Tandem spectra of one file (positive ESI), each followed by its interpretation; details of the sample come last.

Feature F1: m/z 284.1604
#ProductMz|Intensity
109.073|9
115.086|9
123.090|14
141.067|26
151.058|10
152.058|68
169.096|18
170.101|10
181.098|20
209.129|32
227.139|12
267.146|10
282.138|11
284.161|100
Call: Likely formula C13H21N3O4 ([M+H]+, ion C13H22N3O4+). This scan alone may not settle the call. Observed at 0.4 min.
Fragment ions: m/z 284.161 C13H22N3O4+ (precursor); m/z 227.139 C11H19N2O3+; m/z 209.129 C11H17N2O2+; m/z 181.098 C9H13N2O2+; m/z 141.067 C6H9N2O2+; m/z 123.090 C7H11N2+; m/z 115.086 C5H11N2O+

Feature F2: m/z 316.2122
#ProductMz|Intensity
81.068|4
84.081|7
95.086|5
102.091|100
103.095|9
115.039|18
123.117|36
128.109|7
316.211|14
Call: Likely formula C16H29NO5 ([M+H]+, ion C16H30NO5+). Likely class: Fatty Acyls. Observed at 2.6 min.
Fragment ions: m/z 316.211 C16H30NO5+ (precursor); m/z 128.109 C7H14NO+; m/z 123.117 C9H15+; m/z 115.039 C5H7O3+; m/z 102.091 C5H12NO+; m/z 95.086 C7H11+; m/z 84.081 C5H10N+
Possible structures for C16H29NO5 [M+H]+ (probability): COC(=O)CCC(=O)OCCN1C(C)(C)CC(O)CC1(C)C: 11%; CC1(C)CC(OC(=O)CCCC(=O)O)CC(C)(C)N1CCO (in silico): 3%; COC(=O)CCC(=O)OC1CC(C)(C)N(CCO)C(C)(C)C1 (in silico): 3%; something else: 83%

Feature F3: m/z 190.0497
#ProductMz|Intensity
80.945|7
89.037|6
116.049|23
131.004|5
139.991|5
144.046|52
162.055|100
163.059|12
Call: [M+H]+ of C10H7NO3; a weak lead is Kynurenic acid, O=C(O)c1cc(=O)c2ccccc2[nH]1 or something close to it. Likely class: Quinolines and derivatives. Observed at 1.7 min.
Fragment ions: m/z 162.055 C9H8NO2+; m/z 144.046 C9H6NO+; m/z 116.049 C8H6N+; m/z 89.037 C7H5+
Possible structures for C10H7NO3 [M+H]+ (probability): Kynurenic acid, O=C(O)c1cc(=O)c2ccccc2[nH]1: 46%; 8-hydroxy-2-quinolinecarboxylic acid, O=C(O)c1ccc2cccc(O)c2n1: 5%; something else: 49%

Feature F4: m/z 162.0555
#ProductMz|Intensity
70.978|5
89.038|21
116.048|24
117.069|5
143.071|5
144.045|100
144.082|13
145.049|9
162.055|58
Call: Likely formula C9H7NO2 ([M+H]+, ion C9H8NO2+). This scan alone may not settle the call. Observed at 1.5 min.
Fragment ions: m/z 162.055 C9H8NO2+ (precursor); m/z 144.045 C9H6NO+; m/z 89.038 C7H5+
Possible structures for C9H7NO2 [M+H]+ (probability): 2,8-Quinolinediol, O=c1ccc2cccc(O)c2[nH]1: 7%; quinoline-2,6-diol, Oc1ccc2nc(O)ccc2c1: 7%; 2,4-Quinolinediol, Oc1cc(O)c2ccccc2n1: 5%; 1,5-isoquinolinediol, O=c1[nH]ccc2c(O)cccc12: 5%; 7-hydroxy-1H-quinolin-2-one, O=c1ccc2ccc(O)cc2[nH]1: 3%; something else: 73%

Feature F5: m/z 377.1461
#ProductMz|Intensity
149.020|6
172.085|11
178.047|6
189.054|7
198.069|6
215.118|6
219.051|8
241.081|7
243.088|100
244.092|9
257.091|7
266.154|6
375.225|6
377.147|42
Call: [M+H]+ of C17H20N4O6, probably Riboflavin, Cc1cc2nc3c(=O)[nH]c(=O)nc-3n(CC(O)C(O)C(O)CO)c2cc1C. Likely class: Pteridines and derivatives. Observed at 2.9 min.
Fragment ions: m/z 377.147 C17H21N4O6+ (precursor); m/z 241.081 C10H13N2O5+; m/z 219.051 C9H7N4O3+; m/z 215.118 C13H15N2O+; m/z 178.047 C4H8N3O5+; m/z 149.020 C3H5N2O5+
Possible structures for C17H20N4O6 [M+H]+ (probability): Riboflavin, Cc1cc2nc3c(=O)[nH]c(=O)nc-3n(CC(O)C(O)C(O)CO)c2cc1C: 88%; something else: 12%

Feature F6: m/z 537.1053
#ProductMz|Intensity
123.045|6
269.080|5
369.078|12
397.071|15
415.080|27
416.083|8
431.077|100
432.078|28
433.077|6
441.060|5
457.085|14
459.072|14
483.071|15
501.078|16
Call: Likely formula C27H20O12 ([M+H]+, ion C27H21O12+). Observed at 2.8 min.
Fragment ions: m/z 483.071 C27H15O9+; m/z 459.072 C25H15O9+; m/z 441.060 C25H13O8+; m/z 433.077 C20H17O11+; m/z 431.077 C24H15O8+; m/z 415.080 C24H15O7+; m/z 397.071 C24H13O6+; m/z 369.078 C23H13O5+; m/z 269.080 C16H13O4+

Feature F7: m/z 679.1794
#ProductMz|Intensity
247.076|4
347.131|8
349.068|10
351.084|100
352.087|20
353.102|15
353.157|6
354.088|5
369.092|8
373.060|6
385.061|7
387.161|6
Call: Tentative composition C36H32NaO12+. Observed at 3.5 min.

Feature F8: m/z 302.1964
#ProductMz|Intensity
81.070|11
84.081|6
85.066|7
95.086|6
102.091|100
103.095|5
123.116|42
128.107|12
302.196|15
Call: Tentatively CC1(C)CC(OC(=O)CCC(=O)O)CC(C)(C)N1CCO (C15H27NO5, [M+H]+). Observed at 1.0 min.
Fragment ions: m/z 302.196 C15H28NO5+ (precursor); m/z 128.107 C7H14NO+; m/z 123.116 C9H15+; m/z 102.091 C5H12NO+; m/z 95.086 C7H11+; m/z 85.066 C5H9O+; m/z 84.081 C5H10N+; m/z 81.070 C6H9+
Possible structures for C15H27NO5 [M+H]+ (probability): CC1(C)CC(OC(=O)CCC(=O)O)CC(C)(C)N1CCO: 64%; CC1(C)CC(O)CC(C)(C)N1CCOC(=O)CCC(=O)O: 5%; CCON1C(C)(C)CC(OC(=O)CCC(=O)O)CC1(C)C: 4%; CC(O)N1C(C)(C)CC(OC(=O)CCC(=O)O)CC1(C)C: 3%; something else: 24%

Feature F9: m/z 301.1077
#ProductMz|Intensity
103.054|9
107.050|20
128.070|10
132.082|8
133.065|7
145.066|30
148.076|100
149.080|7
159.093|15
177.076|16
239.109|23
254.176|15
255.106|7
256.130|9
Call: Small ions: 132.082 C9H10N+. Observed at 3.0 min.

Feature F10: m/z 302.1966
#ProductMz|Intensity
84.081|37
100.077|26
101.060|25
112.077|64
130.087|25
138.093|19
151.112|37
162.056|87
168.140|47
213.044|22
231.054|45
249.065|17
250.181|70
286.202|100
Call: Tentative composition C15H28NO5+. Observed at 3.1 min.
Fragment ions: m/z 168.140 C10H18NO+; m/z 162.056 C9H8NO2+; m/z 151.112 C10H15O+; m/z 138.093 C8H12NO+; m/z 130.087 C6H12NO2+; m/z 112.077 C6H10NO+; m/z 101.060 C5H9O2+; m/z 100.077 C5H10NO+; m/z 84.081 C5H10N+

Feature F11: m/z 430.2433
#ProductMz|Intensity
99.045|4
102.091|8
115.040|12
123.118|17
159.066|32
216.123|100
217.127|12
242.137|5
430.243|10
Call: [M+H]+ of C21H35NO8, probably COC(=O)CCC(=O)OCCN1C(C)(C)CC(OC(=O)CCC(=O)OC)CC1(C)C. Likely class: Carboxylic acids and derivatives. Observed at 3.5 min.
Fragment ions: m/z 430.243 C21H36NO8+ (precursor); m/z 216.123 C10H18NO4+; m/z 159.066 C7H11O4+; m/z 123.118 C9H15+; m/z 115.040 C5H7O3+; m/z 102.091 C5H12NO+; m/z 99.045 C5H7O2+
Possible structures for C21H35NO8 [M+H]+ (probability): COC(=O)CCC(=O)OCCN1C(C)(C)CC(OC(=O)CCC(=O)OC)CC1(C)C: 78%; something else: 22%

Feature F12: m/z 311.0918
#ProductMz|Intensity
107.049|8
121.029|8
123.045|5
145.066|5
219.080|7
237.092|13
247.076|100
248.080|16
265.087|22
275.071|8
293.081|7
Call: Likely formula C18H14O5 ([M+H]+, ion C18H15O5+). Observed at 3.5 min.
Fragment ions: m/z 293.081 C18H13O4+; m/z 275.071 C18H11O3+; m/z 265.087 C17H13O3+; m/z 247.076 C17H11O2+; m/z 237.092 C16H13O2+; m/z 219.080 C16H11O+; m/z 145.066 C10H9O+; m/z 121.029 C7H5O2+; m/z 107.049 C7H7O+

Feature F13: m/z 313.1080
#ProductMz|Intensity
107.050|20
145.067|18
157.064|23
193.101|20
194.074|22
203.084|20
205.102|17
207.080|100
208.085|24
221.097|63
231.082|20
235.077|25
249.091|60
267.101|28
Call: Likely formula C18H16O5 ([M+H]+, ion C18H17O5+). Observed at 2.9 min.
Fragment ions: m/z 267.101 C17H15O3+; m/z 249.091 C17H13O2+; m/z 235.077 C16H11O2+; m/z 231.082 C17H11O+; m/z 221.097 C16H13O+; m/z 207.080 C15H11O+; m/z 205.102 C16H13+; m/z 203.084 C16H11+; m/z 193.101 C15H13+; m/z 157.064 C11H9O+; m/z 107.050 C7H7O+

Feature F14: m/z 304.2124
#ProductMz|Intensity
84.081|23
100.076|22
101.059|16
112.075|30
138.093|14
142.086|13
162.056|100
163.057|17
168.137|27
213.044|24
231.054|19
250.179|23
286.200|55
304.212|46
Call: Likely formula C15H29NO5 ([M+H]+, ion C15H30NO5+). Observed at 3.1 min.
Fragment ions: m/z 304.212 C15H30NO5+ (precursor); m/z 286.200 C15H28NO4+; m/z 250.179 C15H24NO2+; m/z 142.086 C7H12NO2+; m/z 138.093 C8H12NO+; m/z 112.075 C6H10NO+; m/z 101.059 C5H9O2+; m/z 100.076 C5H10NO+; m/z 84.081 C5H10N+
Possible structures for C15H29NO5 [M+H]+ (probability): O=C(O)CCCCCCCC(O)CNCCCCC(=O)O (in silico): 11%; something else: 89%

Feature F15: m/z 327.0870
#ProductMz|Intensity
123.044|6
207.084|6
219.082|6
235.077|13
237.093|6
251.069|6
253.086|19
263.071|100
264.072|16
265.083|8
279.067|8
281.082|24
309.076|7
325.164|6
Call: Likely formula C18H14O6 ([M+H]+, ion C18H15O6+). Observed at 3.0 min.
Fragment ions: m/z 309.076 C18H13O5+; m/z 281.082 C17H13O4+; m/z 279.067 C17H11O4+; m/z 263.071 C17H11O3+; m/z 253.086 C16H13O3+; m/z 251.069 C16H11O3+; m/z 237.093 C16H13O2+; m/z 235.077 C16H11O2+; m/z 219.082 C16H11O+

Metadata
Sample origin: Ceratotherium simum simum
Instrument: maXis
Study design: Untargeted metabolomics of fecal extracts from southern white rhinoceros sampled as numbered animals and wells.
Extract: methanol
Material: feces
Method: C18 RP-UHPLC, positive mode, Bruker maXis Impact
Title: SD Zoo - TheWilds - Maxis
MassIVE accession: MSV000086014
